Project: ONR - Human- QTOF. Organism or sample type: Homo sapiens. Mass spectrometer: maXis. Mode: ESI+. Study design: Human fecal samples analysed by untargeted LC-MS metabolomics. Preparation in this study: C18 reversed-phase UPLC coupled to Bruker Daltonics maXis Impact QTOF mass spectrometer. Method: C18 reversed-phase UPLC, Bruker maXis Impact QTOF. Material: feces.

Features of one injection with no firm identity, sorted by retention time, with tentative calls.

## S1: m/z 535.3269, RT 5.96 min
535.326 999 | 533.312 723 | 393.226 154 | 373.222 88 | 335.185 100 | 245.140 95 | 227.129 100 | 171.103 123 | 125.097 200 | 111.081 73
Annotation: Tentative formulas, best first: C30H47O8+ (96% of fragment height); C25H47N2O10+ (96% of fragment height). Assuming C30H47O8+: fragment formulas: 393.226 C22H33O6+, 373.222 C19H33O7+, 335.185 C19H27O5+, 245.140 C12H21O5+, 227.129 C12H19O4+, 171.103 C9H15O3+, 125.097 C8H13O+, 111.081 C7H11O+.

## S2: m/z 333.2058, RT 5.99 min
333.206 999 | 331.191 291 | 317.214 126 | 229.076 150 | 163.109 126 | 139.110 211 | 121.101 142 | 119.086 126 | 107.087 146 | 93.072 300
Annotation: Best ion formula, uncertain: C20H29O4+. This ion alone may not settle the call.

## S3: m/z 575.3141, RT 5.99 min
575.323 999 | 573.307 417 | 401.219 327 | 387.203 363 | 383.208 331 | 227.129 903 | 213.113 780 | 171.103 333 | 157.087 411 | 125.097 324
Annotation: Unknown.

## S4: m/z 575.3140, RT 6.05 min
573.307 730 | 519.299 313 | 463.270 308 C26H39O7+ | 461.251 402 C26H37O7+ | 387.202 257 C19H31O8+ | 363.217 349 C21H31O5+ | 245.140 354 C12H21O5+ | 227.129 999 C12H19O4+ | 171.101 304 C9H15O3+ | 125.098 319 C8H13O+
Annotation: Best ion formula, uncertain: C28H47O12+.

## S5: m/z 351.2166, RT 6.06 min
351.217 999 precursor | 349.202 400 | 161.134 312 C12H17+ | 147.118 313 C11H15+ | 119.086 314 C9H11+ | 107.085 224 C8H11+ | 105.071 273 C8H9+ | 95.086 326 C7H11+ | 93.071 274 C7H9+ | 91.054 243 C7H7+
Annotation: Best ion formula, uncertain: C20H31O5+. (p = 0.87)

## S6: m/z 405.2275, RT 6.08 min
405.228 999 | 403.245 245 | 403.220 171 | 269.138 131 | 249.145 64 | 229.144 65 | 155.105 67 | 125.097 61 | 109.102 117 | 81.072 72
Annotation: Small ions: 81.072 C6H9+.

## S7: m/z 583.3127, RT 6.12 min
583.314 999 precursor | 581.339 267 | 580.358 195 | 437.223 55 | 423.202 82 C20H32NaO8+ | 409.224 67 | 395.207 171 | 227.129 93 | 211.096 63 | 125.096 55
Annotation: Best ion formula, uncertain: C28H48NaO11+. This ion alone may not settle the call. (p = 0.71)

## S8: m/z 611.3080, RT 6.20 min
611.308 999 precursor | 609.332 46 | 438.221 29 | 437.219 112 | 424.205 53 | 423.202 216 | 227.130 46 C12H19O4+ | 213.114 23 C11H17O4+ | 211.095 85 | 197.080 48
Annotation: Best ion formula, uncertain: C29H48NaO12+.

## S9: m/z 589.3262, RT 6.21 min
415.235 272 C21H35O8+ | 401.220 507 C20H33O8+ | 397.224 278 C21H33O7+ | 383.209 439 C20H31O7+ | 227.129 999 C12H19O4+ | 213.114 428 C11H17O4+ | 189.114 279 C9H17O4+ | 171.103 522 C9H15O3+ | 157.087 225 C8H13O3+ | 125.097 298 C8H13O+
Annotation: Best ion formula, uncertain: C29H49O12+.

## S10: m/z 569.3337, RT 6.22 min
569.334 999 precursor | 567.346 867 | 566.372 367 | 409.222 162 C20H34NaO7+ | 381.229 107 | 245.140 184 C12H21O5+ | 227.128 220 | 171.102 182 C9H15O3+ | 125.098 216 C8H13O+ | 97.101 105 C7H13+
Annotation: C28H50NaO10+; most likely C28H50O10 as [M+Na]+. No structure assigned. (p = 0.72)

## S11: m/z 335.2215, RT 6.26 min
335.222 999 precursor | 333.205 70 | 227.062 23 | 209.086 20 | 195.100 30 C11H15O3+ | 179.106 32 C11H15O2+ | 147.118 27 C11H15+ | 135.080 24 C9H11O+ | 125.098 21 C8H13O+ | 81.069 29 C6H9+
Annotation: Best ion formula, uncertain: C20H31O4+. (p = 0.66).
Candidates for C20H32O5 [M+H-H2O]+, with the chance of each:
0.25 Thromboxane A2, CCCCCC(O)C=CC1OC2CC(O2)C1CC=CCCCC(=O)O
0.75 something else

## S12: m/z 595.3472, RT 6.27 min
595.347 932 precursor | 593.332 467 | 437.216 408 C21H34NaO8+ | 410.227 193 | 409.223 999 | 387.240 203 | 227.130 305 C12H19O4+ | 211.095 311 | 171.102 137 C9H15O3+ | 125.097 130 C8H13O+
Annotation: Best ion formula, uncertain: C30H52NaO10+.

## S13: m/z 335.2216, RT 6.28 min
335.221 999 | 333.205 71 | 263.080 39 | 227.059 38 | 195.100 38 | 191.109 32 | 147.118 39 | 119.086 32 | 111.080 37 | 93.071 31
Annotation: Small ions: 93.071 C7H9+.

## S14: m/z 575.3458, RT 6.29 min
557.334 229 C29H49O10+ (loss of H2O) | 539.324 203 C29H47O9+ (loss of 2 H2O) | 415.235 371 C21H35O8+ | 387.240 666 C20H35O7+ | 369.229 496 C20H33O6+ | 245.140 375 C12H21O5+ | 227.129 999 C12H19O4+ | 189.113 506 C9H17O4+ | 171.102 937 C9H15O3+ | 125.097 721 C8H13O+
Annotation: Best ion formula, uncertain: C29H51O11+.

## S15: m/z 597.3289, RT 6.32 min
597.329 999 precursor | 595.348 388 | 594.341 51 | 437.219 103 C21H34NaO8+ | 410.225 66 | 409.223 244 | 387.242 35 C20H35O7+ | 227.129 55 | 211.096 72 | 125.097 39 C8H13O+
Annotation: The ion is C29H50NaO11+. Class: Glycerolipids. (p = 0.98)

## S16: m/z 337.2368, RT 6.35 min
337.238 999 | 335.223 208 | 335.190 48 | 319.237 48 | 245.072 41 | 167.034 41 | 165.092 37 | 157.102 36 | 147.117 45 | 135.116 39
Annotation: The ion is C18H34NaO4+. This scan alone may not settle the call.

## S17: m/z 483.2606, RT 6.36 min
483.260 999 precursor | 481.315 694 | 481.282 578 | 480.301 233 | 239.126 229 | 195.104 136 C11H15O3+ | 153.092 158 C9H13O2+ | 149.096 333 | 125.096 137 | 107.086 136 C8H11+
Annotation: C23H40NaO9+; most likely C23H40O9 as [M+Na]+. No structure assigned. Class: Glycerolipids. This scan alone may not settle the call. (p = 0.92)

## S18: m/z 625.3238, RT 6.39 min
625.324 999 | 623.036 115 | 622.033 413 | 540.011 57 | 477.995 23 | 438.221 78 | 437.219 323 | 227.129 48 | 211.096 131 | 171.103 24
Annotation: The ion is C30H50NaO12+.

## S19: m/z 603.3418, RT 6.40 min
585.329 151 C30H49O11+ (loss of H2O) | 567.320 136 C30H47O10+ (loss of 2 H2O) | 416.239 136 | 415.235 574 C21H35O8+ | 397.225 533 C21H33O7+ | 227.130 999 C12H19O4+ | 189.114 302 C9H17O4+ | 171.103 498 C9H15O3+ | 153.092 159 C9H13O2+ | 125.097 361 C8H13O+
Annotation: Best ion formula, uncertain: C30H51O12+.

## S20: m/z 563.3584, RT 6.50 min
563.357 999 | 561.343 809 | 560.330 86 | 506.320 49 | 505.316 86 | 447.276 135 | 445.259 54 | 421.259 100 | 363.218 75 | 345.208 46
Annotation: Tentative formulas, best first: C30H52NaO8+ (100% of fragment height).

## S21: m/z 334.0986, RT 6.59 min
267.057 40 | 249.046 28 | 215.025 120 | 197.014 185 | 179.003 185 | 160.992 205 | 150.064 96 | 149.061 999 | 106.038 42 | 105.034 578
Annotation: Unassigned.

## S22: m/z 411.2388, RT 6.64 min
411.238 999 precursor | 409.256 125 | 267.122 72 C12H20NaO5+ | 211.095 281 | 201.149 243 C11H21O3+ | 145.122 67 C8H17O2+ | 133.103 67 C10H13+ | 127.112 116 C8H15O+ | 109.101 62 C8H13+ | 93.070 65 C7H9+
Annotation: Best ion formula, uncertain: C20H36NaO7+.

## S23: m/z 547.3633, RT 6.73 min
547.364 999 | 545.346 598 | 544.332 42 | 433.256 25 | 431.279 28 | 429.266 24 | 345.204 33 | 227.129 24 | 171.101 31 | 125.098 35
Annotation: Tentative formulas, best first: C32H51O7+ (90% of fragment height); C30H52NaO7+ (94% of fragment height). Assuming C32H51O7+: main product ions: 433.256 C25H37O6+, 431.279 C26H39O5+, 429.266 C26H37O5+, 345.204 C21H29O4+, 171.101 C9H15O3+, 125.098 C8H13O+.

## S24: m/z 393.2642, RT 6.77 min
393.264 999 precursor | 391.246 117 | 355.218 41 | 245.073 39 | 149.096 27 C10H13O+ | 133.101 34 C10H13+ | 119.086 40 C9H11+ | 107.087 40 C8H11+ | 105.069 36 C8H9+ | 81.070 29 C6H9+
Annotation: Best ion formula, uncertain: C23H37O5+. (p = 0.84)

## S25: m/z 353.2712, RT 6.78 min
261.223 299 C18H29O+ (loss of C3H8O3) | 233.081 999 | 149.132 176 C11H17+ | 147.119 184 C11H15+ | 145.102 181 C11H13+ | 131.086 159 C10H11+ | 121.102 221 C9H13+ | 107.086 260 C8H11+ | 95.086 297 C7H11+ | 93.069 237 C7H9+
Annotation: The ion is C21H37O4+. Class: Fatty Acyls. This scan alone may not settle the call. (p = 0.98)

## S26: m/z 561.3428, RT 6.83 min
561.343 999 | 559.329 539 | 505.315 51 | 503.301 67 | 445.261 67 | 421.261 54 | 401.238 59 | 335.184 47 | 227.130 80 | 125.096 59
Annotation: Tentative formulas, best first: C32H49O8+ (96% of fragment height); C30H50NaO8+ (95% of fragment height). Assuming C32H49O8+: fragments: 505.315 C29H45O7+, 503.301 C29H43O7+, 445.261 C26H37O6+, 421.261 C24H37O6+, 401.238 C24H33O5+, 335.184 C19H27O5+, 227.130 C12H19O4+, 125.096 C8H13O+.

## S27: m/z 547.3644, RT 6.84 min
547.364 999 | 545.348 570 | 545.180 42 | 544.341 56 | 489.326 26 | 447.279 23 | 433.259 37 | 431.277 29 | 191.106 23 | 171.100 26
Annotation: Tentative formulas, best first: C32H51O7+ (82% of fragment height).

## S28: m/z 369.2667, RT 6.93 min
277.218 787 C18H29O2+ (loss of C3H8O3) | 165.129 412 C11H17O+ | 161.133 242 C12H17+ | 151.113 999 C10H15O+ | 133.102 358 C10H13+ | 109.103 277 C8H13+ | 107.087 295 C8H11+ | 105.070 257 C8H9+ | 95.050 287 C6H7O+ | 93.071 313 C7H9+
Annotation: Tentatively the lipid MG 18:3;O (C21H36O5, [M+H]+). This scan alone may not settle the call. (p = 0.68)

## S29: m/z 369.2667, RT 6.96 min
277.218 737 C18H29O2+ (loss of C3H8O3) | 249.223 228 C17H29O+ | 165.129 456 C11H17O+ | 161.133 259 C12H17+ | 151.113 999 C10H15O+ | 147.118 226 C11H15+ | 133.102 364 C10H13+ | 107.086 301 C8H11+ | 95.050 319 C6H7O+ | 81.034 232 C5H5O+
Annotation: Likely the lipid MG 18:3;O (C21H36O5, [M+H]+). (p = 0.73)

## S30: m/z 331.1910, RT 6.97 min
331.191 999 precursor | 163.077 161 C10H11O2+ | 161.133 79 C12H17+ | 149.059 155 C9H9O2+ | 119.085 56 C9H11+ | 119.049 133 C8H7O+ | 105.034 79 C7H5O+ | 95.088 75 C7H11+ | 93.072 64 | 91.055 60 C7H7+
Annotation: Best ion formula, uncertain: C20H27O4+. (p = 0.78)

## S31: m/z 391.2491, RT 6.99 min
391.248 999 precursor | 389.231 13 | 347.223 12 | 233.151 17 C13H22NaO2+ | 159.118 12 C12H15+ | 154.943 18 | 151.111 18 | 125.098 14 C8H13O+ | 109.103 29 C8H13+ | 107.086 27 C8H11+
Annotation: Best ion formula, uncertain: C21H36NaO5+. This scan alone may not settle the call. (p = 0.78).
Candidates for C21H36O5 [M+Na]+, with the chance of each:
0.41 Carboprost, CCCCCC(C)(O)C=CC1C(O)CC(O)C1CC=CCCCC(=O)O
0.59 something else

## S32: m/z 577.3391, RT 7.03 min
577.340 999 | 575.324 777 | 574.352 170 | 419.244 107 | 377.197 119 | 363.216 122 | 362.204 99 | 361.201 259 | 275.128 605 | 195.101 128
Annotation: Unknown.

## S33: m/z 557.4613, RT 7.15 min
557.460 999 precursor | 539.450 120 C36H59O3+ (loss of H2O) | 521.439 128 C36H57O2+ (loss of 2 H2O) | 317.250 70 C21H33O2+ | 187.150 82 C14H19+ | 175.149 95 C13H19+ | 161.134 96 C12H17+ | 119.087 87 C9H11+ | 109.102 64 C8H13+ | 95.086 74 C7H11+
Annotation: Best ion formula, uncertain: C36H61O4+. (p = 0.89)

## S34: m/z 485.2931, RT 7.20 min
485.298 36 | 314.281 221 | 313.277 999 C19H37O3+ | 239.239 29 | 227.131 27 | 173.023 54 | 155.012 121 | 98.985 59 H4O4P+ | 95.086 36 | 85.101 29
Annotation: Tentatively the lipid LPG 16:0 (C22H45O9P, [M+H]+). (p = 0.68)
